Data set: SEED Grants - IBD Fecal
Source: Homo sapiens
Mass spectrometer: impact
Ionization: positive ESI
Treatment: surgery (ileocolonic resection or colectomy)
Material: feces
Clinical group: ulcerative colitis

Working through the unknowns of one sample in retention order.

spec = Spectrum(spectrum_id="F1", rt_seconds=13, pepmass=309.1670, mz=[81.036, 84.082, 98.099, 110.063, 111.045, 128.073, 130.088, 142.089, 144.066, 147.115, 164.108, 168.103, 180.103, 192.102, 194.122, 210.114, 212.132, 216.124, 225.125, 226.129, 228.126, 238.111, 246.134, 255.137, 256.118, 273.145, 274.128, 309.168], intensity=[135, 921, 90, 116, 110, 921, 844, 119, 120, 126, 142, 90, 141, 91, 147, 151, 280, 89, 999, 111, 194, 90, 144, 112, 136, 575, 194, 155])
Neutral losses: H2O + NH3 to 274.128, 2 H2O to 273.145, 3 H2O to 255.137, C6H10O5 to 147.115. Best ion formula, uncertain: C12H25N2O7+. This scan alone may not settle the call.

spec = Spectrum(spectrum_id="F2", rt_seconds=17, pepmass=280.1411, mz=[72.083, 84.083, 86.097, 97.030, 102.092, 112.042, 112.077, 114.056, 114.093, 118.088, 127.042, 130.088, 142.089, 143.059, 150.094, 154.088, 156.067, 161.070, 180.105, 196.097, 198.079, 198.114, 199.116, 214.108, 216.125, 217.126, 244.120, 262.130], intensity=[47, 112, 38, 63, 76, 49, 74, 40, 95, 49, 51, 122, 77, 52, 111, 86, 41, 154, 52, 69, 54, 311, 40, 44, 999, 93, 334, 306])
Neutral losses: H2O to 262.130, 2 H2O to 244.120, CH2O2 + H2O to 216.125. Ion formula C11H22NO7+; adduct and structure open. This scan alone may not settle the call. Some main peaks are unassigned, so the spectrum may be mixed.

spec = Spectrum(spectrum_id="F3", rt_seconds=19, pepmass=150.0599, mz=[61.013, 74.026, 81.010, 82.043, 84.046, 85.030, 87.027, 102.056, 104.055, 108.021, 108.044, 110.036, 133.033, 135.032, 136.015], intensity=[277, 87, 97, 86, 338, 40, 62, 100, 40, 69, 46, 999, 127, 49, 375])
Neutral losses: NH3 to 133.033, CH4S to 102.056. No formula scored well. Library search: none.

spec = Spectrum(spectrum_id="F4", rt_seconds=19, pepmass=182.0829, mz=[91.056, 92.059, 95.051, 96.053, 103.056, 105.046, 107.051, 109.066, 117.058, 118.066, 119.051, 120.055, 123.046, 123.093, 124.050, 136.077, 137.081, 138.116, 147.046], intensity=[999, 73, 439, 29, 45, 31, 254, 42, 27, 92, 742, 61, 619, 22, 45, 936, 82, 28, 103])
Neutral losses: H2O + NH3 to 147.046, CH2O2 to 136.077, C2H5NO2 to 107.051. Low-mass fragments fit 118.066 C8H8N+. No formula scored well. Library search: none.

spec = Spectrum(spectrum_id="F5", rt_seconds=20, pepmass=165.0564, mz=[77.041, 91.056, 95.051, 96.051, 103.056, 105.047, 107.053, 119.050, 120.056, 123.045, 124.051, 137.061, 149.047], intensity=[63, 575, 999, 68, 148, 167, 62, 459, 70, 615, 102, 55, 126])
Neutral losses: C2H2O to 123.045, CH2O2 to 119.050, C2H2O3 to 91.056. Low-mass fragments fit 137.061 C8H9O2+. No formula scored well. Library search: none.

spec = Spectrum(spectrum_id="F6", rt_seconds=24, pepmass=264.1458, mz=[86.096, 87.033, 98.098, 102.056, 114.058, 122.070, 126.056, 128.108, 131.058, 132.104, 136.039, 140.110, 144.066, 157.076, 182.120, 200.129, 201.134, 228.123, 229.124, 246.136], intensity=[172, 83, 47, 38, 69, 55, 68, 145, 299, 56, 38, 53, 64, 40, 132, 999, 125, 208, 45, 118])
Neutral losses: H2O to 246.136, 2 H2O to 228.123, CH2O2 + H2O to 200.129. Ion formula C11H22NO6+; adduct and structure open. This scan alone may not settle the call.

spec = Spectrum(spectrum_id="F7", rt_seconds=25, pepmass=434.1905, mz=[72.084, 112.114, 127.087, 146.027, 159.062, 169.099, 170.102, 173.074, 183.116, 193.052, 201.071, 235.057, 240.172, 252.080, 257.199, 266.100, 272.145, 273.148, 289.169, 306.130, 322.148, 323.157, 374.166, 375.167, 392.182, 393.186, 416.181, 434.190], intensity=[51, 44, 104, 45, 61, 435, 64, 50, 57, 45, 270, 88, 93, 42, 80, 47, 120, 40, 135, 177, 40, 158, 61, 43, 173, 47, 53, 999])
Neutral losses: H2O to 416.181, C2H4O2 to 374.166. Ion C17H32N5O4S2+, likely [M+H]+ of C17H31N5O4S2; structure open. This scan alone may not settle the call. Estimated probability 0.81.

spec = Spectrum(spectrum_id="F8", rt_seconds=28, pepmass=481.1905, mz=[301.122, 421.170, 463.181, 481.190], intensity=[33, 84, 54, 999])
Neutral losses: H2O to 463.181, C2H4O2 to 421.170. Ion C18H34NaO13+, likely [M+Na]+ of C18H34O13; structure open. This scan alone may not settle the call. Estimated probability 0.83.

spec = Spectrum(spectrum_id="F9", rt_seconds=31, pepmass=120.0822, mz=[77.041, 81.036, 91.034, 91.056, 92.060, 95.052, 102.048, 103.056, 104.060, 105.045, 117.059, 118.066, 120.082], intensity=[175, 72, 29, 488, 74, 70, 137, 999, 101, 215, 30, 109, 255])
Neutral losses: NH3 to 103.056. Low-mass fragments fit 118.066 C8H8N+. No formula scored well. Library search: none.

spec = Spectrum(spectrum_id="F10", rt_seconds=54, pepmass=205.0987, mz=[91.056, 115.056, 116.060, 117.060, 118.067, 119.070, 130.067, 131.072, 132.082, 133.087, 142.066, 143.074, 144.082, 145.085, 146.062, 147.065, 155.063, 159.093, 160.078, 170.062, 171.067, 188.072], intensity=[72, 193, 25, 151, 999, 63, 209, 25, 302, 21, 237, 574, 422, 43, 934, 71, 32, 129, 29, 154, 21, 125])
Neutral losses: NH3 to 188.072, H2O + NH3 to 170.062, CH2O2 to 159.093, C2H5NO2 to 130.067. Best ion formula, uncertain: C11H13N2O2+. This scan alone may not settle the call. Some main peaks are unassigned, so the spectrum may be mixed.

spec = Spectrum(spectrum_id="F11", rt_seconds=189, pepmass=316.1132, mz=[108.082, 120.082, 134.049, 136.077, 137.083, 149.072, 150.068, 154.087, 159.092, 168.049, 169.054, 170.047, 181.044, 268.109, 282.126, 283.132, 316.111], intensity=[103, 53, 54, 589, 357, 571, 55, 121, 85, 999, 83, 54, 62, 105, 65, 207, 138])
Neutral losses: CH4S to 268.109. Ion formula C16H18N3O2S+; adduct and structure open. This scan alone may not settle the call.

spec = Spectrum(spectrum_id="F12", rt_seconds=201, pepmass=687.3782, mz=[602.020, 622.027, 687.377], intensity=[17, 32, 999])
Best ion formula, uncertain: C29H60NaO16+. Another ion of the same compound would help confirm this.

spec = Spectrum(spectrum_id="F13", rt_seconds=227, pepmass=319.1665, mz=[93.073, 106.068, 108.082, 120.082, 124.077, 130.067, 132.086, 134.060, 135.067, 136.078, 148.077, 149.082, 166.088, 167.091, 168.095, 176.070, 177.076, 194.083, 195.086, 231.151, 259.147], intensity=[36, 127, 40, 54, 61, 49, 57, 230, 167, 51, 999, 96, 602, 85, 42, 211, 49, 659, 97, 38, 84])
Ion formula C17H23N2O4+; adduct and structure open. This scan alone may not settle the call.

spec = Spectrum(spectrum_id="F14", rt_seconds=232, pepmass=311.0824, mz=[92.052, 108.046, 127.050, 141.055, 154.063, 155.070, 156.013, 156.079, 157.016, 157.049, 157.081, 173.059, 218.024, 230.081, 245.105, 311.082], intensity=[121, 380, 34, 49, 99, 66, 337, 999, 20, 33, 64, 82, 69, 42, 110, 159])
Peaks explained: 245.105 C12H13N4O2+, 92.052 C3H10NS+. [M+H]+ of C12H14N4O4S, probably Sulfadimethoxine, COc1cc(NS(=O)(=O)c2ccc(N)cc2)nc(OC)n1. Class: Benzene and substituted derivatives. Estimated probability 0.79.
Candidates for C12H14N4O4S [M+H]+, with the chance of each: Sulfadimethoxine, COc1cc(NS(=O)(=O)c2ccc(N)cc2)nc(OC)n1 (0.79); sulphamoprine, COc1cc(OC)nc(NS(=O)(=O)c2ccc(N)cc2)n1 (0.09); Sulfadoxine, COc1ncnc(NS(=O)(=O)c2ccc(N)cc2)c1OC (0.05); other (0.07)

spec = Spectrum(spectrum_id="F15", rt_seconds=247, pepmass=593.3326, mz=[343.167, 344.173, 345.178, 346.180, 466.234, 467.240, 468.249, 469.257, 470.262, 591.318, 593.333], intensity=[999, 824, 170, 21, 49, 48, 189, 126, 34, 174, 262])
Peaks explained: 469.257 C28H37O6+, 467.240 C28H35O6+, 344.173 C22H22N3O+. Ion C33H45N4O6+, likely [M+H]+ of C33H44N4O6; structure open. Estimated probability 0.72.
Candidates for C33H44N4O6 [M+H]+, with the chance of each: CCC1=C(C)C(Cc2[nH]c(C=C3N=C(CC4NC(=O)C(C)C4CC)C(C)=C3CCC(=O)O)c(CCC(=O)O)c2C)NC1=O (in silico) (0.16); other (0.84)

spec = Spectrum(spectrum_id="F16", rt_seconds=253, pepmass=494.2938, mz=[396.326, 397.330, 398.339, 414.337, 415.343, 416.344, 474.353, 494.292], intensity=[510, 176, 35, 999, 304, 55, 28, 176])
Neutral losses: SO3 to 414.337. Main product ions: 414.337 C27H44NO2+, 396.326 C27H42NO+. Ion C27H44NO5S+, likely [M+H]+ of C27H43NO5S; structure open. Estimated probability 0.81.

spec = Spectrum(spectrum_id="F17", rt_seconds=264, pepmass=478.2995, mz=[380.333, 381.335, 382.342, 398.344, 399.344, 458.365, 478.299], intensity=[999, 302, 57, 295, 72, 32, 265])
Neutral losses: SO3 to 398.344. Fragment formulas: 398.344 C27H44NO+, 380.333 C27H42N+. Best ion formula, uncertain: C27H44NO4S+. Class: Steroids and steroid derivatives. Estimated probability 0.63.

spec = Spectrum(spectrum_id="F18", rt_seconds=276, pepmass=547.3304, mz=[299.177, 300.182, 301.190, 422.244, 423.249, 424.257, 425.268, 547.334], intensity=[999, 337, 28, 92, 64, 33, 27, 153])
Ion C32H43N4O4+, likely [M+H]+ of C32H42N4O4; structure open. This scan alone may not settle the call. Estimated probability 0.75.

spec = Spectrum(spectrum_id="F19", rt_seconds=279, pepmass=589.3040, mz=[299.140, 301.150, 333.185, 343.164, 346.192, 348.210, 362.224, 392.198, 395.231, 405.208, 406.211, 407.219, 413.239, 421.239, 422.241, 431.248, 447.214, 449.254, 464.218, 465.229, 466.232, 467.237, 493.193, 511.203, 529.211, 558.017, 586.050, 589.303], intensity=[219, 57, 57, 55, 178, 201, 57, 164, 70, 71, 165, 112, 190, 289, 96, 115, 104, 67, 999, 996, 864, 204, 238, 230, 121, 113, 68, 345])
Ion C33H41N4O6+, likely [M+H]+ of C33H40N4O6; structure open. Estimated probability 0.84.
Candidates for C33H40N4O6 [M+H]+, with the chance of each: CC=C1C(=CC2=NC(=Cc3[nH]c(CC4NC(=O)C(CC)=C4C)c(C)c3CCC(=O)O)C(CCC(=O)O)=C2C)NC(=O)C1C (in silico) (0.13); other (0.87)
